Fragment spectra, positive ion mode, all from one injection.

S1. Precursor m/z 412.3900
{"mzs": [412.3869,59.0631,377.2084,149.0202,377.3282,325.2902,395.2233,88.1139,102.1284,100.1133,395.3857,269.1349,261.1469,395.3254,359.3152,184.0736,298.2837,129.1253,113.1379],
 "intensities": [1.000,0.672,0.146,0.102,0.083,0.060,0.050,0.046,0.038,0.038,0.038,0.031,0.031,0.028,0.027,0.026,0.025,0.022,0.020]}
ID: By mass alone: 102.1284 C6H16N+, 100.1133 C6H14N+. Elutes at 2.0 min.

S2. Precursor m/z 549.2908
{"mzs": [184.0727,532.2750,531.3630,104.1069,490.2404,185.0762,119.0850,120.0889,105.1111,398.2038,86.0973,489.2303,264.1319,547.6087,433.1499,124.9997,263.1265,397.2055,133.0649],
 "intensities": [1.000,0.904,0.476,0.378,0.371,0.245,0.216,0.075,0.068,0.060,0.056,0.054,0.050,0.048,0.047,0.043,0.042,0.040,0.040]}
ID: By mass alone: 104.1069 C5H14NO+, 86.0973 C5H12N+. Elutes at 2.0 min.

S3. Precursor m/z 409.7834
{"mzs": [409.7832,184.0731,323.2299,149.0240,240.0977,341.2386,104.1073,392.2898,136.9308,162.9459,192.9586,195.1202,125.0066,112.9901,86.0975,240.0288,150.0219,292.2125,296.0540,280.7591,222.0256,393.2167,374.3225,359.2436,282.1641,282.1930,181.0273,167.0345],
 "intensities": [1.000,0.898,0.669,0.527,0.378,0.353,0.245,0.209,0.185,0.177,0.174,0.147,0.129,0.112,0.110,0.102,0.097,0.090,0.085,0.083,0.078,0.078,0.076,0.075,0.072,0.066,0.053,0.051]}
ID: By mass alone: 104.1073 C5H14NO+, 86.0975 C5H12N+. Elutes at 2.3 min.

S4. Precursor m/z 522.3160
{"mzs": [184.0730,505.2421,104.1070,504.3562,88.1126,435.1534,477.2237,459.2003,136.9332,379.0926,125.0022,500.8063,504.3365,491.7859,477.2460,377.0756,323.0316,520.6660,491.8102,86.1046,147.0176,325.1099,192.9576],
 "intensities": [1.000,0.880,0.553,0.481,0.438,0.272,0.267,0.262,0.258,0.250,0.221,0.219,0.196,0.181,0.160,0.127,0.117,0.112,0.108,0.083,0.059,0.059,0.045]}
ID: Probably PC 17:1, C25H48NO8P, as [M+H]+. Elutes at 2.5 min.

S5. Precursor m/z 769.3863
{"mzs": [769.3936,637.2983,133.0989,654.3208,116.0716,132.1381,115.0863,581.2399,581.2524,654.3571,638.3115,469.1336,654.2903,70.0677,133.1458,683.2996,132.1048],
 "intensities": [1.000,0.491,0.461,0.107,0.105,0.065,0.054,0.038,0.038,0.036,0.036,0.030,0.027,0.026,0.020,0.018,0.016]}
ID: By mass alone: 132.1381 C7H18NO+, 116.0716 C5H10NO2+, 115.0863 C5H11N2O+. Elutes at 2.7 min.

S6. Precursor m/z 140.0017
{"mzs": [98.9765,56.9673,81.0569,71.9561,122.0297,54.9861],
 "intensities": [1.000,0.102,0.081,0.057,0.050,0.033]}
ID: Likely inorganic or metal-containing ion. (p = 0.80). Elutes at 3.4 min.

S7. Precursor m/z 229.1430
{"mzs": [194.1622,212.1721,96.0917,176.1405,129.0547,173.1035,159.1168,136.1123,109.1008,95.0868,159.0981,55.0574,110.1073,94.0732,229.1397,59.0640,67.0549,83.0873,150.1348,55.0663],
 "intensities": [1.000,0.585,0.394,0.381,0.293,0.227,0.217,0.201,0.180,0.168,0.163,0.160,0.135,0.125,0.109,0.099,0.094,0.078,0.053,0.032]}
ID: Tentative composition C12H21O4+. This spectrum alone may not be enough to confirm it. Elutes at 3.5 min.

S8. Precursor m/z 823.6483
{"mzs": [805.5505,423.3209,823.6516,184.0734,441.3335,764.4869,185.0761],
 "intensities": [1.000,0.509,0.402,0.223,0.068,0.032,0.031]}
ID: Tentative composition C54H88NaO4+. This scan alone may not settle the call. Elutes at 3.8 min.

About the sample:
Sample origin: Rattus norvegicus
Study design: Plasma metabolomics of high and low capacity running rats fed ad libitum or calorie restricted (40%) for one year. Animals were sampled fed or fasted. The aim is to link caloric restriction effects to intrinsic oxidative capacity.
Material: plasma
Method: reversed phase LC-QTOF
Treatment: ad libitum feeding
Genotype: high capacity runner
Time: 52 weeks of diet
Feeding state: Fast
Dataset: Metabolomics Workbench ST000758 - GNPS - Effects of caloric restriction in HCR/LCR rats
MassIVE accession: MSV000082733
